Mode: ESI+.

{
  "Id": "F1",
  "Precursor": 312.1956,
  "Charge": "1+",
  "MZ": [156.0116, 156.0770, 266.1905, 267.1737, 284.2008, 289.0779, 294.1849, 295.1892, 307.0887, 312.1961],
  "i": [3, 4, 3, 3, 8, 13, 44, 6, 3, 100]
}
Best ion formula, uncertain: C20H26NO2+. Estimated probability 0.56. RT 162 s.
Peak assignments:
  266.1905 C19H24N+
  267.1737 C19H23O+
  284.2008 C19H26NO+
  294.1849 C20H24NO+
  312.1961 C20H26NO2+ (precursor)

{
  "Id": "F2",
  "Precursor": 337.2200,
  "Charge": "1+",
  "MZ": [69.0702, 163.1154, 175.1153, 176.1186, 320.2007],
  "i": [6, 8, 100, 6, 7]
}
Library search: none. Ranked ion formulas (unconfirmed): C20H33O2S+ 0.72. Under C20H33O2S+: assigned ions: 175.1153 C9H19OS+, 163.1154 C8H19OS+, 69.0702 C5H9+. RT 162 s.

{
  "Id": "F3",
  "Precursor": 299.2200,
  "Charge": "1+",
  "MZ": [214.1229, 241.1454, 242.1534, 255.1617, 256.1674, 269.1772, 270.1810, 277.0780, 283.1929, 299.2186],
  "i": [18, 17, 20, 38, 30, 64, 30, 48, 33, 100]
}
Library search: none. No formula scored well. RT 163 s.

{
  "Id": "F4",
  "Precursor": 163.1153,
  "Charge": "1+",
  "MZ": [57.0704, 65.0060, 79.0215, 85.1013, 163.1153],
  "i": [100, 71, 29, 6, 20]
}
Likely formula C8H18OS ([M+H]+, ion C8H19OS+). Estimated probability 0.87. RT 166 s.
Peak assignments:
  57.0704 C4H9+
  65.0060 CH5OS+
  79.0215 C2H7OS+
  85.1013 C6H13+
  163.1153 C8H19OS+ (precursor)

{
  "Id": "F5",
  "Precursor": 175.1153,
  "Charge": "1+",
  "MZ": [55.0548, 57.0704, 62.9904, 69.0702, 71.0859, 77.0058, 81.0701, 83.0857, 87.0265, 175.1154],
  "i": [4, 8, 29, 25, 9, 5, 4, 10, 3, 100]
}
Likely formula C9H18OS ([M+H]+, ion C9H19OS+). Estimated probability 0.76. RT 171 s.
Peak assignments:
  55.0548 C4H7+
  57.0704 C4H9+
  62.9904 CH3OS+
  69.0702 C5H9+
  71.0859 C5H11+
  77.0058 C2H5OS+
  81.0701 C6H9+
  83.0857 C6H11+
  87.0265 C4H7S+
  175.1154 C9H19OS+ (precursor)

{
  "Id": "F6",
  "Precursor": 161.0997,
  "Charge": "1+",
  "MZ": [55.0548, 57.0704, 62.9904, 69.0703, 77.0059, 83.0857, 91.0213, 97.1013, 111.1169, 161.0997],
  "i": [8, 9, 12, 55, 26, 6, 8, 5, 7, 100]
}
Likely formula C8H16OS ([M+H]+, ion C8H17OS+). Estimated probability 0.85. RT 171 s.
Peak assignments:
  55.0548 C4H7+
  57.0704 C4H9+
  62.9904 CH3OS+
  69.0703 C5H9+
  77.0059 C2H5OS+
  83.0857 C6H11+
  91.0213 C3H7OS+
  97.1013 C7H13+
  111.1169 C8H15+
  161.0997 C8H17OS+ (precursor)
Structure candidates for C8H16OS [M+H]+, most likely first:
  1-sulfinyloctane, CCCCCCCC=S=O, p=22%
  3-butyl-1-oxido-2,3,4,5-tetrahydrothiophen-1-ium, CCCCC1CC[S+]([O-])C1, p=4%
  2,4,6-trimethylthiane 1-oxide, CC1CC(C)S(=O)C(C)C1, p=4%
  none of these, p=70%

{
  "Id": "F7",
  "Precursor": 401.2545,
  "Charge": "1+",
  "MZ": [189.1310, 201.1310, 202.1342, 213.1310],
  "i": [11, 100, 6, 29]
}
The ion at 201.1310 would be the monomer if this is a proton-bound dimer. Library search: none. Ranked ion formulas (unconfirmed): C22H41O2S2+ 0.70. Under C22H41O2S2+: peaks explained: 213.1310 C12H21OS+, 201.1310 C11H21OS+, 189.1310 C10H21OS+. RT 175 s.

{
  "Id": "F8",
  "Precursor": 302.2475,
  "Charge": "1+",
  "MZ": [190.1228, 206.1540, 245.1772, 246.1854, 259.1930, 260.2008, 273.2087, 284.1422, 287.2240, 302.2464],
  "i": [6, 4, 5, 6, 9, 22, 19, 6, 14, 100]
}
Likely formula C20H31NO ([M+H]+, ion C20H32NO+). Estimated probability 0.86. RT 179 s.
Peak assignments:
  190.1228 C12H16NO+
  206.1540 C13H20NO+
  245.1772 C16H23NO+•
  246.1854 C16H24NO+
  259.1930 C17H25NO+•
  260.2008 C17H26NO+
  273.2087 C18H27NO+•
  287.2240 C19H29NO+•
  302.2464 C20H32NO+ (precursor)

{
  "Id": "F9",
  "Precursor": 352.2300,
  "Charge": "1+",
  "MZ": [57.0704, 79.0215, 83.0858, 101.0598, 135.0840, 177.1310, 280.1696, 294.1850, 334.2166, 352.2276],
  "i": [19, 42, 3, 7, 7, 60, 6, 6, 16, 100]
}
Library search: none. Ranked ion formulas (unconfirmed): C20H34NO2S+ 0.26. Small ions: 83.0858 C6H11+, 57.0704 C4H9+. RT 181 s.

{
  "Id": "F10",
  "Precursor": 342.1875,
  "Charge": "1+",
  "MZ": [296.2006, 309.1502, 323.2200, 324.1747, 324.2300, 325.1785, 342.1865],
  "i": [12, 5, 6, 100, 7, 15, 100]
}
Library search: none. Ranked ion formulas (unconfirmed): C24H24NO+ 0.62. The first would be C24H23NO as [M+H]+. RT 185 s.

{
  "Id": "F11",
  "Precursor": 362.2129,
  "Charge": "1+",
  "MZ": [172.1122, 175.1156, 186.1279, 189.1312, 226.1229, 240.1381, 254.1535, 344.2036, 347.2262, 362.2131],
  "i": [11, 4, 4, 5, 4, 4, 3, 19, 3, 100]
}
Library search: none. Ranked ion formulas (unconfirmed): C19H33NNaO2S+ 0.09. Neutral losses: H2O to 344.2036. Small ions: 172.1122 C12H14N+. RT 189 s.

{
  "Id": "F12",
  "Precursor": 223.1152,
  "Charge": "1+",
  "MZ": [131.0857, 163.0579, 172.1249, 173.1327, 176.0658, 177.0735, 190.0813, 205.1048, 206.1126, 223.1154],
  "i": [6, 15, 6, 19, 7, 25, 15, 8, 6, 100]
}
Likely formula C13H18OS ([M+H]+, ion C13H19OS+). Estimated probability 0.75. RT 190 s.
Peak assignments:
  131.0857 C10H11+
  163.0579 C10H11S+
  172.1249 C13H16+•
  173.1327 C13H17+
  176.0658 C11H12S+•
  177.0735 C11H13S+
  190.0813 C12H14S+•
  205.1048 C13H17S+
  206.1126 C13H18S+•
  223.1154 C13H19OS+ (precursor)

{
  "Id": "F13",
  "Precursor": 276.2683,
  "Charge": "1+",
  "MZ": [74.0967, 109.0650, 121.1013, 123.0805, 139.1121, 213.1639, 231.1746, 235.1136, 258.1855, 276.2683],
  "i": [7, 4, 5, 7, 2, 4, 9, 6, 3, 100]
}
Best ion formula, uncertain: C19H34N+. Another ion of the same compound would help confirm this. RT 193 s.

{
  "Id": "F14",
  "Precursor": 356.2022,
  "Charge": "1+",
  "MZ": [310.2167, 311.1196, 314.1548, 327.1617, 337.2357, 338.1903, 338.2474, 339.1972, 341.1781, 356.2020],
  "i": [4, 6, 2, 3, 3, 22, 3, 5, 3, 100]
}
Likely calcium adduct ion: CaC18H35NOCl+. Estimated probability 0.51. RT 197 s.

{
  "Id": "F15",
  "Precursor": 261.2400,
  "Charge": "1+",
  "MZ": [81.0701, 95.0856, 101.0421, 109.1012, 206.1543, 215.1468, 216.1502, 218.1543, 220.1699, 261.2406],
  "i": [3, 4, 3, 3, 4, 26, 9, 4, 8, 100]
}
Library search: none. No formula scored well. RT 199 s.

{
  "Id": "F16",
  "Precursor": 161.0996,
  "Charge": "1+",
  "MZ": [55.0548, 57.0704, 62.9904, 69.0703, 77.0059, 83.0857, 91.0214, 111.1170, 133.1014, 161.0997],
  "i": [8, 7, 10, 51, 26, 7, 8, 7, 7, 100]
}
Likely formula C8H16OS ([M+H]+, ion C8H17OS+). Estimated probability 0.84. RT 200 s.
Peak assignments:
  55.0548 C4H7+
  57.0704 C4H9+
  62.9904 CH3OS+
  69.0703 C5H9+
  77.0059 C2H5OS+
  83.0857 C6H11+
  91.0214 C3H7OS+
  111.1170 C8H15+
  161.0997 C8H17OS+ (precursor)
Structure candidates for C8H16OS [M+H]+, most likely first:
  1-sulfinyloctane, CCCCCCCC=S=O, p=22%
  3-butyl-1-oxido-2,3,4,5-tetrahydrothiophen-1-ium, CCCCC1CC[S+]([O-])C1, p=4%
  2,4,6-trimethylthiane 1-oxide, CC1CC(C)S(=O)C(C)C1, p=4%
  none of these, p=70%

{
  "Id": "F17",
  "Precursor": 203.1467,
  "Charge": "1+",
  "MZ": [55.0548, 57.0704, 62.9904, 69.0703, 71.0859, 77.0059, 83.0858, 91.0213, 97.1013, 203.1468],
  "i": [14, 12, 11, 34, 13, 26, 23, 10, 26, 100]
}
Likely formula C11H22OS ([M+H]+, ion C11H23OS+). Estimated probability 0.76. RT 200 s.
Peak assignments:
  55.0548 C4H7+
  57.0704 C4H9+
  62.9904 CH3OS+
  69.0703 C5H9+
  71.0859 C5H11+
  77.0059 C2H5OS+
  83.0858 C6H11+
  91.0213 C3H7OS+
  97.1013 C7H13+
  203.1468 C11H23OS+ (precursor)

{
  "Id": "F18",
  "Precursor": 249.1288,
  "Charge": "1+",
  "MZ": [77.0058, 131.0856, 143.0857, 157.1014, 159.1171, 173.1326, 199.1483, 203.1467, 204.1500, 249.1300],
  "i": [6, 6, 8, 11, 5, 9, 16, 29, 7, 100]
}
Composition C13H22NaOS+; not identified further. Another ion of the same compound would help confirm this. RT 205 s.

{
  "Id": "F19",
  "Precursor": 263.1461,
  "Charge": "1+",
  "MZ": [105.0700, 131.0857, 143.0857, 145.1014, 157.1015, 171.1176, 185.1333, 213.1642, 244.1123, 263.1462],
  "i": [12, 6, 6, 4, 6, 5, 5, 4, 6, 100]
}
Best ion formula, uncertain: C8H19N6O4+. This spectrum alone may not be enough to confirm it. RT 207 s.

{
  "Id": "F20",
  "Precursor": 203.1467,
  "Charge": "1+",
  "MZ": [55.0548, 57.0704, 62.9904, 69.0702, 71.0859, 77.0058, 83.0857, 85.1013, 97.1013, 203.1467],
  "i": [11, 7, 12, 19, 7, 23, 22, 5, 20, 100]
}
Likely formula C11H22OS ([M+H]+, ion C11H23OS+). Estimated probability 0.76. RT 211 s.
Peak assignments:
  55.0548 C4H7+
  57.0704 C4H9+
  62.9904 CH3OS+
  69.0702 C5H9+
  71.0859 C5H11+
  77.0058 C2H5OS+
  83.0857 C6H11+
  85.1013 C6H13+
  97.1013 C7H13+
  203.1467 C11H23OS+ (precursor)

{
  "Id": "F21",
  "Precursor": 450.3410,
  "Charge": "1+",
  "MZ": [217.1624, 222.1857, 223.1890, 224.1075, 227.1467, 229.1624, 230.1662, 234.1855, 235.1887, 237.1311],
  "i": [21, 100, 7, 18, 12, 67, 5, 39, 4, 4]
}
Best ion formula, uncertain: C24H52NO2S2+. Another ion of the same compound would help confirm this. Estimated probability 0.67. RT 212 s.
Peak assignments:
  217.1624 C12H25OS+
  222.1857 C14H24NO+
  227.1467 C13H23OS+
  229.1624 C13H25OS+

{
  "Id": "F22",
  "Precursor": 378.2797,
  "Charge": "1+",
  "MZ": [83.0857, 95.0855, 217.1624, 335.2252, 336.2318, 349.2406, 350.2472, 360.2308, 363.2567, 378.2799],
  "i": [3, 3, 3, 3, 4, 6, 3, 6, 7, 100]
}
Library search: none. No formula scored well. Neutral losses: C2H4 to 350.2472, C3H6 to 336.2318. Small ions: 95.0855 C7H11+, 83.0857 C6H11+. RT 217 s.

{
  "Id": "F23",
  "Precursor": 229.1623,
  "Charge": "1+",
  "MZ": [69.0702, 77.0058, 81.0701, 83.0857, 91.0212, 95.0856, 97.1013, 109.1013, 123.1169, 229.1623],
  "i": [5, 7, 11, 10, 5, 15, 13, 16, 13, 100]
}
Likely formula C13H24OS ([M+H]+, ion C13H25OS+). Estimated probability 0.81. RT 218 s.
Peak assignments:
  69.0702 C5H9+
  77.0058 C2H5OS+
  81.0701 C6H9+
  83.0857 C6H11+
  91.0212 C3H7OS+
  95.0856 C7H11+
  97.1013 C7H13+
  109.1013 C8H13+
  123.1169 C9H15+
  229.1623 C13H25OS+ (precursor)

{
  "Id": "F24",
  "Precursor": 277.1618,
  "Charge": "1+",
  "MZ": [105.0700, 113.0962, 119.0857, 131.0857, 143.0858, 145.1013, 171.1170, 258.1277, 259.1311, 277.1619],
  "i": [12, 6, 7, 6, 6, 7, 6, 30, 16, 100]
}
Best ion formula, uncertain: C15H26NaOS+. Another ion of the same compound would help confirm this. RT 222 s.

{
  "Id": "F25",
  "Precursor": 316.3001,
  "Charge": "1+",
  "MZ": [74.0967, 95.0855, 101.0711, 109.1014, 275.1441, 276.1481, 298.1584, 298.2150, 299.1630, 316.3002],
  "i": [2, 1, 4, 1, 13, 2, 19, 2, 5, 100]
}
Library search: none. No formula scored well. Small ions: 109.1014 C8H13+, 101.0711 C4H9N2O+, 95.0855 C7H11+, 74.0967 C4H12N+. RT 223 s.

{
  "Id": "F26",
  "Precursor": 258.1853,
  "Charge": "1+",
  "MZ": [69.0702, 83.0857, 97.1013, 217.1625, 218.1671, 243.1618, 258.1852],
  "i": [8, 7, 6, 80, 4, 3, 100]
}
Best ion formula, uncertain: C17H24NO+. RT 225 s.

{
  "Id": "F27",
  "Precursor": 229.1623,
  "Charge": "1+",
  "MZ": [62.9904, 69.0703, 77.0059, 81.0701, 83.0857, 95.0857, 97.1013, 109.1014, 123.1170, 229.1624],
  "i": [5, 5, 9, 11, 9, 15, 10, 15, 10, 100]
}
Likely formula C13H24OS ([M+H]+, ion C13H25OS+). Estimated probability 0.81. RT 228 s.
Peak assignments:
  62.9904 CH3OS+
  69.0703 C5H9+
  77.0059 C2H5OS+
  81.0701 C6H9+
  83.0857 C6H11+
  95.0857 C7H11+
  97.1013 C7H13+
  109.1014 C8H13+
  123.1170 C9H15+
  229.1624 C13H25OS+ (precursor)

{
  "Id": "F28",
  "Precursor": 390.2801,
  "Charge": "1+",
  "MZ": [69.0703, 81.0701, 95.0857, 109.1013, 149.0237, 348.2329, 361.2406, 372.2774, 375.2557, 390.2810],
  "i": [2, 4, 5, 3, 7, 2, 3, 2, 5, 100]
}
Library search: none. No formula scored well. Neutral losses: C3H6 to 348.2329. Small ions: 109.1013 C8H13+, 95.0857 C7H11+, 81.0701 C6H9+, 69.0703 C5H9+. RT 229 s.

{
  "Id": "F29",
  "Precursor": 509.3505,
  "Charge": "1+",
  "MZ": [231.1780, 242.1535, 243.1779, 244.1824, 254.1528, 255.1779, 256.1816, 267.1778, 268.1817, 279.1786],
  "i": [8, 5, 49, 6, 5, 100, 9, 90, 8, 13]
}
The ion at 255.1779 would be the monomer if this is a proton-bound dimer. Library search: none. Ranked ion formulas (unconfirmed): C26H53O7S+ 0.10. RT 231 s.

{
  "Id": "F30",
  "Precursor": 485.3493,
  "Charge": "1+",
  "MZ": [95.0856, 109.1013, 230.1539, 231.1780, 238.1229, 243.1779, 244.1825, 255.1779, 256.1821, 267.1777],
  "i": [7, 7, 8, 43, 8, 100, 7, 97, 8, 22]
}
The ion at 243.1779 would be the monomer if this is a proton-bound dimer. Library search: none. No formula scored well. Small ions: 109.1013 C8H13+, 95.0856 C7H11+. RT 232 s.

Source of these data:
Source given for the study: environmental samples
Acquired on: Q Exactive
Preparation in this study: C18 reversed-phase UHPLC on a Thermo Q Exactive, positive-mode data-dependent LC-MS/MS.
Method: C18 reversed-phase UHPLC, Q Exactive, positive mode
Data set: EMP 500 Metabolomics
